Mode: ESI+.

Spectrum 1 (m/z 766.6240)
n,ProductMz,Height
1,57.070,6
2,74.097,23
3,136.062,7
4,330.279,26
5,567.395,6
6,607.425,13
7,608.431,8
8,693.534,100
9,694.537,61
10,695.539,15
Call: Fragments with one fitting formula: 136.062 C5H6N5+, 74.097 C4H12N+, 57.070 C4H9+. Elutes at 13.5 min.

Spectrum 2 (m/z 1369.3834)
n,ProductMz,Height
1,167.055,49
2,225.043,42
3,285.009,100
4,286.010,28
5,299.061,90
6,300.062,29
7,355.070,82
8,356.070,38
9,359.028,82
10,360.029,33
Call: Reads as siloxane background ion. Elutes at 13.5 min.

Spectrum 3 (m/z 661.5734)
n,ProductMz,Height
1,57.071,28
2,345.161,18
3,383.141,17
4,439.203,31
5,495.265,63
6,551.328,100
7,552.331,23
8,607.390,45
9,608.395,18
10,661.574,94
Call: Ion formula C40H78NaO5+; adduct and structure open. Another ion of the same compound would help confirm this. Much of the strong signal is not assigned to this ion. Elutes at 13.5 min.

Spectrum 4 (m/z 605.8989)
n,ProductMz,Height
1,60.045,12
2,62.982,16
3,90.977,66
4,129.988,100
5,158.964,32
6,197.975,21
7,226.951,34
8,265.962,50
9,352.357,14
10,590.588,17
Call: Reads as inorganic or metal-containing ion. Elutes at 13.5 min.

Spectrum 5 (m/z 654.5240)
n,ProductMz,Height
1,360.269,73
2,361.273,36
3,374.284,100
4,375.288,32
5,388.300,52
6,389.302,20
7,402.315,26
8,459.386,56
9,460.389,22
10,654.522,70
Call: No confident match or formula. Elutes at 13.6 min.

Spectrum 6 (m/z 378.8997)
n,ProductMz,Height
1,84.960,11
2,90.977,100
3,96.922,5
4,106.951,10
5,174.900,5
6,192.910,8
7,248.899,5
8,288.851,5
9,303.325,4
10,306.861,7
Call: Reads as inorganic or metal-containing ion. Elutes at 13.6 min.

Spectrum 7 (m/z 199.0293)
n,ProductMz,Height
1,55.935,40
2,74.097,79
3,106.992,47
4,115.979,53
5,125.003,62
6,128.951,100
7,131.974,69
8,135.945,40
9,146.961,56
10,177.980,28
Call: Reads as inorganic or metal-containing ion. Elutes at 13.7 min.

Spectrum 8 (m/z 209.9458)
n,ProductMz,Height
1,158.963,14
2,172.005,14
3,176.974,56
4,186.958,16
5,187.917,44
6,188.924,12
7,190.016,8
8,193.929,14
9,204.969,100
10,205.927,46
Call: Reads as inorganic or metal-containing ion. Elutes at 13.7 min.

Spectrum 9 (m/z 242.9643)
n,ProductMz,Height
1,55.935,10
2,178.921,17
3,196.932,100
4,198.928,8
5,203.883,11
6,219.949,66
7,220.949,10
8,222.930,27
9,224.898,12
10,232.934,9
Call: Reads as inorganic or metal-containing ion. Elutes at 13.7 min.

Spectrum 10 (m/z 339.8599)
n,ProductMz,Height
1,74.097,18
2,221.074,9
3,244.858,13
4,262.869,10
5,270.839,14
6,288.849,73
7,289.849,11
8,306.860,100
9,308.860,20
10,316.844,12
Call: Reads as inorganic or metal-containing ion. Elutes at 13.8 min.

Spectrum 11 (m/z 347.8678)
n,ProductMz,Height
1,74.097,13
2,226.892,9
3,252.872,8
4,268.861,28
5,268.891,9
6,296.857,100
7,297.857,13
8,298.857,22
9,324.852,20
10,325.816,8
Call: Reads as inorganic or metal-containing ion. Elutes at 13.8 min.

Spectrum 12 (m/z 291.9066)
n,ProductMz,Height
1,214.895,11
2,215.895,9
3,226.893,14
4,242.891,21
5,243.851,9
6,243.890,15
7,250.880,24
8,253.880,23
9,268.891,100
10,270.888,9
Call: Reads as inorganic or metal-containing ion. Elutes at 13.9 min.

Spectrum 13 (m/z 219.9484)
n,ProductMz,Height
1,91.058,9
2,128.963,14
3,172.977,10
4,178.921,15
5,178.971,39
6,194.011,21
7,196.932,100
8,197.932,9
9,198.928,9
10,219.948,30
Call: Reads as inorganic or metal-containing ion. Elutes at 14.0 min.

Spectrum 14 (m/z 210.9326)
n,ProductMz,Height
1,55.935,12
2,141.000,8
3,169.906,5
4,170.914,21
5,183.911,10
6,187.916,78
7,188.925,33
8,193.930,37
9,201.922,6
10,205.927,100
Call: Likely iron adduct ion: FeC3H6NO4Cl+. Elutes at 14.3 min.

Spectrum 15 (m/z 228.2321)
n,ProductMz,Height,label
1,57.071,10,C4H9+
2,69.071,6,C5H9+
3,95.086,8,C7H11+
4,107.085,5,C8H11+
5,116.108,5,C6H14NO+
6,133.101,5,
7,159.117,5,
8,171.118,6,
9,173.133,5,
10,228.232,100,C14H30NO+ (precursor)
Call: [M+H]+ of C14H29NO; a weak lead is Tetradecanamide, CCCCCCCCCCCCCC(N)=O or something close to it. Elutes at 15.4 min.
Candidates for C14H29NO [M+H]+, with the chance of each: Tetradecanamide, CCCCCCCCCCCCCC(N)=O (53%); something else (47%)

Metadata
Source given for the study: environmental samples
Instrument: Q Exactive HF
Preparation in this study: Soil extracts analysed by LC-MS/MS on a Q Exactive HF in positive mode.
Material: forest soil
Setting: forest
Method: positive mode LC-MS/MS, Q Exactive HF
Title: Tuebingen Forest Soil Meta-Metabolome
